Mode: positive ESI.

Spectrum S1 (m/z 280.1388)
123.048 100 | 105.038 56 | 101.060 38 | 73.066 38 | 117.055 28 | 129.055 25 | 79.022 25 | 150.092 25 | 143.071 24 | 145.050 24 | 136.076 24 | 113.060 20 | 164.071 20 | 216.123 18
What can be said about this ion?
The ion is C11H22NO7+. This scan alone may not settle the call. Eluted at 2.7 min.
Peaks:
  73.066 = C4H9O+
  101.060 = C5H9O2+
  113.060 = C6H9O2+
  117.055 = C5H9O3+
  129.055 = C6H9O3+
  145.050 = C6H9O4+
  150.092 = C9H12NO+
  164.071 = C9H10NO2+
  216.123 = C10H18NO4+ (loss of CH2O2 + H2O)

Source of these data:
Organism: Fusarium fujikuroi
Acquired on: Q Exactive
Material: culture extract
Medium: high-nitrogen ICI medium (60 mM NH4NO3)
Treatment: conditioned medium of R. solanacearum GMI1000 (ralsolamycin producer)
Dataset: Fusarium
Accession: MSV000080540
